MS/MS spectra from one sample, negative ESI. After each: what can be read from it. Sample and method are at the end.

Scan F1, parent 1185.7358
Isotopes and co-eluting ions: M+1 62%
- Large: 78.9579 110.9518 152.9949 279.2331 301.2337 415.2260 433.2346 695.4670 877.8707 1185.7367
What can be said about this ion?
Ion C63H111O16P2-, likely [M-H]- of C63H112O16P2; structure open. Likely class: Glycerophospholipids. (p = 0.73). Observed at 899 s. Collision energy 25.
Annotated peaks: 1185.7367: precursor; 695.4670: C39H68O8P-; 433.2346: C21H38O7P-; 415.2260: C21H36O6P-; 279.2331: C18H31O2-; 152.9949: C3H6O5P-
Candidates for C63H112O16P2 [M-H]-, with the chance of each: CCCCCC=CCC=CCCCCCCCC(=O)OCC(O)COP(=O)(O)OCC(O)COP(=O)(O)OCC(COC(=O)CCCCCCCC=CCC=CCCCCC)OC(=O)CCCCCCCC=CCC=CCCCCC, p=0.43; 1,2,2'-trilinoleoyl-,1'-monolysocardiolipin, CCCCCC=CCC=CCCCCCCCC(=O)OCC(COP(=O)(O)OCC(O)COP(=O)(O)OCC(CO)OC(=O)CCCCCCCC=CCC=CCCCCC)OC(=O)CCCCCCCC=CCC=CCCCCC, p=0.15; none of these, p=0.42

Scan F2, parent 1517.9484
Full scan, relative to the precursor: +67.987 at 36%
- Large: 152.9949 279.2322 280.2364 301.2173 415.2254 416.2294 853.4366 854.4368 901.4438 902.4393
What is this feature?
Likely the lipid CL 76:12 (C85H142O17P2, [M+Na-2H]-). Another ion of the same compound would help confirm this. (p = 0.71). Observed at 893 s. Collision energy 25.
Annotated peaks: 301.2173: C20H29O2-; 279.2322: C18H31O2-

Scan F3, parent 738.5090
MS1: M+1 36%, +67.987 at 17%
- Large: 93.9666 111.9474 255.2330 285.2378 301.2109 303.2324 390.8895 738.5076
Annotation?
Ion C41H73NO8P-, likely [M-H]- of C41H74NO8P; structure open. Likely class: Glycerophospholipids. A better scan would help confirm this. (p = 0.93). Observed at 902 s. Collision energy 25.
Annotated peaks: 738.5076: precursor; 303.2324: C20H31O2-; 255.2330: C16H31O2-

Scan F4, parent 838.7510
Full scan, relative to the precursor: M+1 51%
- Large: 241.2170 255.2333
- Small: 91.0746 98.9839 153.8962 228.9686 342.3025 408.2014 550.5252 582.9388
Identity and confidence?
Ion C51H100NO7-, likely [M+HCOO]- of C50H99NO5; structure open. Likely class: Fatty Acyls. (p = 0.95). Observed at 922 s. Collision energy 25.
Annotated peaks: 255.2333: C16H31O2-; 241.2170: C15H29O2-
Candidates for C50H99NO5 [M+HCOO]-, with the chance of each: CCCCCCCCCCCCCCCC(O)C(CO)NC(=O)CC(CCCCCCCCCCCCCC)OC(=O)CCCCCCCCCCCCCC, p=0.19; CCCCCCCCCCCCCCCC(CC(=O)NC(CO)C(O)CCCCCCCCCCCCCC)OC(=O)CCCCCCCCCCCCCC, p=0.06; CCCCCCCCCCCCCCCCC(O)C(CO)NC(=O)CC(CCCCCCCCCCCCC)OC(=O)CCCCCCCCCCCCCC, p=0.06; none of these, p=0.69

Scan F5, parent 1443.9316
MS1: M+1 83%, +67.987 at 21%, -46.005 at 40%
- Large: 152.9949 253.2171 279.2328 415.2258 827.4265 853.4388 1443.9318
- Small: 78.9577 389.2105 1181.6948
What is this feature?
Best ion formula, uncertain: C79H138NaO17P2-. Likely class: Glycerophospholipids. Another ion of the same compound would help confirm this. (p = 0.79). Observed at 899 s. Collision energy 25.
Annotated peaks: 1443.9318: precursor; 279.2328: C18H31O2-; 253.2171: C16H29O2-

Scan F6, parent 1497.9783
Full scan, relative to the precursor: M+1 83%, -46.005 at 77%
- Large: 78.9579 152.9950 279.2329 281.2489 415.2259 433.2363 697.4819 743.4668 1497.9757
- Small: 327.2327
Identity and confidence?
Best ion formula, uncertain: C85H141O17P2-. What was isolated is the M+2 isotope of that ion. (p = 0.52). Observed at 913 s. Collision energy 25.

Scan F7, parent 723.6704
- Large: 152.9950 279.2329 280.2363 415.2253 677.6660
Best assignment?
Composition C45H88NO5-; not identified further. What was isolated is the M+1 isotope of that ion. (p = 0.98) The spectrum may be mixed. Observed at 910 s. Collision energy 25.

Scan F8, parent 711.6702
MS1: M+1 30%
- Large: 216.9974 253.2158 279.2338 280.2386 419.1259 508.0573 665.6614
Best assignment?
Composition C44H88NO5-; not identified further. What was isolated is the M+1 isotope of that ion. Observed at 906 s. Collision energy 25.

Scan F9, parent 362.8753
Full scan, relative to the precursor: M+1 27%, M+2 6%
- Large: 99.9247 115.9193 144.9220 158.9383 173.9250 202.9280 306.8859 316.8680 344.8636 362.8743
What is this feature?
Reads as inorganic or metal-containing ion. (p = 0.80). Observed at 898 s. Collision energy 25.

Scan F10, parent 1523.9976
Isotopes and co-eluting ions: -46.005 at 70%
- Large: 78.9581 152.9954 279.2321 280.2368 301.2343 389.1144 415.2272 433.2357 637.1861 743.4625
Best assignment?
Best ion formula, uncertain: C87H145O17P2-. A better scan would help confirm this. (p = 0.74). Observed at 922 s. Collision energy 25.
Annotated peaks: 433.2357: C21H38O7P-; 415.2272: C28H31O3-; 389.1144: C13H27O9P2-; 279.2321: C18H31O2-; 152.9954: C3H6O5P-; 78.9581: O3P-

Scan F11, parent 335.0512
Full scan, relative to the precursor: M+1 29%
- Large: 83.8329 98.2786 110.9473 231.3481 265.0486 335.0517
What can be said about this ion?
Bisphenol AF, Oc1ccc(C(c2ccc(O)cc2)(C(F)(F)F)C(F)(F)F)cc1 or a close isomer (C15H10F6O2, [M-H]-). (p = 0.90). Observed at 915 s. Collision energy 25.
Annotated peaks: 335.0517: precursor; 265.0486: C14H8F3O2- loss of CHF3
Candidates for C15H10F6O2 [M-H]-, with the chance of each: Bisphenol AF, Oc1ccc(C(c2ccc(O)cc2)(C(F)(F)F)C(F)(F)F)cc1, p=0.43; none of these, p=0.57

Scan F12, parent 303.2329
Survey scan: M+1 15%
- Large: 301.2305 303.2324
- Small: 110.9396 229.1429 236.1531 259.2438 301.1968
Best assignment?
Best ion formula, uncertain: C20H31O2-. A better scan would help confirm this. Observed at 900 s. Collision energy 25.

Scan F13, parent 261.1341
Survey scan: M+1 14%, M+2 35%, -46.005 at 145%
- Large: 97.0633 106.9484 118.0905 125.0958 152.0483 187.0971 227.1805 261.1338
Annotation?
Best ion formula, uncertain: C12H21O6-. Observed at 903 s. Collision energy 25.

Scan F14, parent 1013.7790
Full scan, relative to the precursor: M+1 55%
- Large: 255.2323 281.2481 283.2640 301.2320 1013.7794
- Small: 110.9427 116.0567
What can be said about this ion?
Ion C58H110O11P-, likely [M-H]- of C58H111O11P; structure open. (p = 0.87). Observed at 901 s. Collision energy 25.
Annotated peaks: 1013.7794: precursor; 283.2640: C18H35O2-; 281.2481: C18H33O2-; 255.2323: C16H31O2-
Candidates for C58H111O11P [M-H]-, with the chance of each: CCCCCCCCC=CCCCCCCCC(=O)OC(COC(=O)CCCCCCCCCCCCCCC)COP(=O)(O)OCC(CO)OC(=O)CCCCCCCCCCCCCCCCC, p=0.18; CCCCCCCCC=CCCCCCCCC(=O)OC(COC(=O)CCCCCCCCCCCCCCCCC)COP(=O)(O)OCC(CO)OC(=O)CCCCCCCCCCCCCCC, p=0.17; none of these, p=0.65

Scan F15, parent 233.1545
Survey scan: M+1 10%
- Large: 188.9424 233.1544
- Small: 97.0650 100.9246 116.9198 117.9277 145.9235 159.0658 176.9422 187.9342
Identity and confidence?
Reads as inorganic or metal-containing ion. A better scan would help confirm this. (p = 0.78). Observed at 907 s. Collision energy 25.

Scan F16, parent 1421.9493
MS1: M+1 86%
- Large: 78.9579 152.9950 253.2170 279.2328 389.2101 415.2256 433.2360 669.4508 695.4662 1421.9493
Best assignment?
Ion C79H139O17P2-, likely [M-H]- of C79H140O17P2; structure open. (p = 0.73). Observed at 903 s. Collision energy 25.
Annotated peaks: 1421.9493: precursor; 433.2360: C21H38O7P-; 415.2256: C21H36O6P-; 389.2101: C19H34O6P-; 279.2328: C18H31O2-; 253.2170: C16H29O2-; 152.9950: C3H6O5P-

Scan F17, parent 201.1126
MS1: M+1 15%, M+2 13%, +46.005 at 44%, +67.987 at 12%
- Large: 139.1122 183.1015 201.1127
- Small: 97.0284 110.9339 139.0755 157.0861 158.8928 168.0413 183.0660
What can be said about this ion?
Mass differences fit H2O to 183.1015. Observed at 901 s. Collision energy 25.

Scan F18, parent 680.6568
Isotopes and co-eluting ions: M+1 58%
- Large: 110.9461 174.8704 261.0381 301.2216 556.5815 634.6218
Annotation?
Reads as inorganic or metal-containing ion. (p = 0.65). Observed at 904 s. Collision energy 25.

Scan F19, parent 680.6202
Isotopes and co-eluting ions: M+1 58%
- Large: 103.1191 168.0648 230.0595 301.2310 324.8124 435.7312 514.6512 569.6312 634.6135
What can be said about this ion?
Best ion formula, uncertain: C42H82NO5-. Some main peaks are unassigned, so the spectrum may be mixed. Observed at 918 s. Collision energy 25.

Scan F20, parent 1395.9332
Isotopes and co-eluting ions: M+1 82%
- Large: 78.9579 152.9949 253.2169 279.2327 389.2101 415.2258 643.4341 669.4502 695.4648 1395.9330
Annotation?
Best ion formula, uncertain: C77H137O17P2-. (p = 0.53). Observed at 897 s. Collision energy 25.
Annotated peaks: 1395.9330: precursor; 415.2258: C21H36O6P-; 389.2101: C19H34O6P-; 279.2327: C18H31O2-; 253.2169: C16H29O2-; 152.9949: C3H6O5P-

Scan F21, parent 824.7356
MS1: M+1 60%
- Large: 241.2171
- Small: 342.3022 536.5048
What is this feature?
Ion C50H98NO7-, likely [M+HCOO]- of C49H97NO5; structure open. Likely class: Fatty Acyls. (p = 0.98). Observed at 908 s. Collision energy 25.
Annotated peaks: 536.5048: C34H66NO3-; 241.2171: C15H29O2-
Candidates for C49H97NO5 [M+HCOO]-, with the chance of each: CCCCCCCCCCCCCCCC(O)C(CO)NC(=O)CC(CCCCCCCCCCCCC)OC(=O)CCCCCCCCCCCCCC, p=0.19; CCCCCCCCCCCCCCCCC(O)C(CO)NC(=O)CC(CCCCCCCCCCCC)OC(=O)CCCCCCCCCCCCCC, p=0.13; CCCCCCCCCCCCCCCC(CC(=O)NC(CO)C(O)CCCCCCCCCCCCC)OC(=O)CCCCCCCCCCCCCC, p=0.10; CCCCCCCCCCCCCCCCC(CC(=O)NC(CO)C(O)CCCCCCCCCCCC)OC(=O)CCCCCCCCCCCCCC, p=0.05; CCCCCCCCCCCCCCCCCC(O)C(CO)NC(=O)CC(CCCCCCCCCCC)OC(=O)CCCCCCCCCCCCCC, p=0.04; none of these, p=0.49

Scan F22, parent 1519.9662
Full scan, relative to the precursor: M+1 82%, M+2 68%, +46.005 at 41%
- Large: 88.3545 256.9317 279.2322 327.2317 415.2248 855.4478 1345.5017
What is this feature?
Likely the lipid CL 78:14 (C87H142O17P2, [M-H]-). (p = 0.72). Observed at 914 s. Collision energy 25.
Annotated peaks: 415.2248: C21H36O6P-; 327.2317: C22H31O2-; 279.2322: C18H31O2-

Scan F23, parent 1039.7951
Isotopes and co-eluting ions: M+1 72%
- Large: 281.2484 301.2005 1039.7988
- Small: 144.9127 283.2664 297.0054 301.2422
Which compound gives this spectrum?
Best ion formula, uncertain: C60H112O11P-. (p = 0.59). Observed at 901 s. Collision energy 25.
Annotated peaks: 1039.7988: precursor; 281.2484: C18H33O2-
Candidates for C60H113O11P [M-H]-, with the chance of each: CCCCCCCCC=CCCCCCCCC(=O)OC(CO)COP(=O)(O)OCC(COC(=O)CCCCCCCCCCCCCCCCC)OC(=O)CCCCCCCC=CCCCCCCCC, p=0.17; CCCCCCCCC=CCCCCCCCC(=O)OCC(COP(=O)(O)OCC(CO)OC(=O)CCCCCCCCCCCCCCCCC)OC(=O)CCCCCCCC=CCCCCCCCC, p=0.07; CCCCCCCCC=CCCCCCCCCCCCC(=O)OC(COC(=O)CCCCCCCC=CCCCCCCCC)COP(=O)(O)OCC(CO)OC(=O)CCCCCCCCCCCCC, p=0.03; CCCCC=CCCCCCCCC(=O)OC(CO)COP(=O)(O)OCC(COC(=O)CCCCCCCC=CCCCCCCCC)OC(=O)CCCCCCCCCCCCCCCCCCCCC, p=0.03; CCCCC=CCCCCCCCC(=O)OCC(COP(=O)(O)OCC(CO)OC(=O)CCCCCCCC=CCCCCCCCC)OC(=O)CCCCCCCCCCCCCCCCCCCCC, p=0.03; none of these, p=0.67

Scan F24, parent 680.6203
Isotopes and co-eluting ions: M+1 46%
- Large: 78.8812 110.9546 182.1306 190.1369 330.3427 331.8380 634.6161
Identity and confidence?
Composition C42H82NO5-; not identified further. Observed at 897 s. Collision energy 25.

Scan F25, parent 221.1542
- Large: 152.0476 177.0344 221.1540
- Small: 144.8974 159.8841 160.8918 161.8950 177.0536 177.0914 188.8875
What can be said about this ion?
Composition C14H21O2-; not identified further. Possibly formed in the source. The spectrum may be mixed. Observed at 894 s. Collision energy 25.

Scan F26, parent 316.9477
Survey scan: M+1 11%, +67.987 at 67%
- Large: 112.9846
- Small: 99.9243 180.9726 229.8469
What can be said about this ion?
Reads as inorganic or metal-containing ion. (p = 0.65). Observed at 895 s. Collision energy 25.

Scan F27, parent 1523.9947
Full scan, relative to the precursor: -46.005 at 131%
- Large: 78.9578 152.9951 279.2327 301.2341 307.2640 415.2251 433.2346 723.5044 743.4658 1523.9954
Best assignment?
Best ion formula, uncertain: C87H145O17P2-. A better scan would help confirm this. (p = 0.74). Observed at 914 s. Collision energy 25.
Annotated peaks: 1523.9954: precursor; 433.2346: C21H38O7P-; 415.2251: C21H36O6P-; 307.2640: C20H35O2-; 279.2327: C18H31O2-; 152.9951: C3H6O5P-

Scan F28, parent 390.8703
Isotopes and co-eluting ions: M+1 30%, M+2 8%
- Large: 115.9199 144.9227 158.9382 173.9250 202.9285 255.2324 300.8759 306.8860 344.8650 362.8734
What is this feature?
Reads as inorganic or metal-containing ion. (p = 0.80). Observed at 899 s. Collision energy 25.

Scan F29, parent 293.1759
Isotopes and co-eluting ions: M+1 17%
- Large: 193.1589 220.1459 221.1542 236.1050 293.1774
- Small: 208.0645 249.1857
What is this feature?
Ranked ion formulas (unconfirmed): C17H25O4-, score 0.92. If C17H25O4-: fragments: 249.1857 C16H25O2-, 221.1542 C14H21O2-, 193.1589 C13H21O-. Observed at 897 s. Collision energy 25.

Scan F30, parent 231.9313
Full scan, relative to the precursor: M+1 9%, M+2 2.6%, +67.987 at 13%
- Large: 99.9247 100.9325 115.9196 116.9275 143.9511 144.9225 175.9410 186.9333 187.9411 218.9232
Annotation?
Reads as inorganic or metal-containing ion. (p = 0.80). Observed at 896 s. Collision energy 25.

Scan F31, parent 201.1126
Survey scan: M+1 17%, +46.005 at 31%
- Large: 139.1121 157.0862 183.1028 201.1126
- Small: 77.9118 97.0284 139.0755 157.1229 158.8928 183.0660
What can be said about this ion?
Tentatively Sebacic acid, O=C(O)CCCCCCCCC(=O)O or a related isomer (C10H18O4, [M-H]-). (p = 0.67). Observed at 922 s. Collision energy 25.
Annotated peaks: 201.1126: precursor; 183.1028: C10H15O3- loss of H2O; 157.1229: C9H17O2- loss of CO2; 157.0862: C8H13O3- loss of C2H4O; 139.1121: C9H15O- loss of CH2O3; 139.0755: C8H11O2- loss of C2H6O2
Candidates for C10H18O4 [M-H]-, with the chance of each: Sebacic acid, O=C(O)CCCCCCCCC(=O)O, p=0.34; none of these, p=0.66

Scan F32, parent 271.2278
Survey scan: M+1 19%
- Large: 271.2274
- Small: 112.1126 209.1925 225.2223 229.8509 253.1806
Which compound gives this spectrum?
Composition C16H31O3-; not identified further. Observed at 902 s. Collision energy 25.

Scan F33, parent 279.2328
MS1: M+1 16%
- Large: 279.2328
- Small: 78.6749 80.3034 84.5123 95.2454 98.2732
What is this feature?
Best ion formula, uncertain: C18H31O2-. Possibly formed in the source. Observed at 909 s. Collision energy 25.

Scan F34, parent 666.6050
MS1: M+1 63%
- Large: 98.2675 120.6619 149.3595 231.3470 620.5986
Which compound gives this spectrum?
Composition C41H80NO5-; not identified further. A better scan would help confirm this. Some main peaks are unassigned, so the spectrum may be mixed. Observed at 920 s. Collision energy 25.

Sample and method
Instrument: Thermo Q Exactive Plus Orbitrap
Run type: pooled QC
Method: negative mode, reversed phase C18
This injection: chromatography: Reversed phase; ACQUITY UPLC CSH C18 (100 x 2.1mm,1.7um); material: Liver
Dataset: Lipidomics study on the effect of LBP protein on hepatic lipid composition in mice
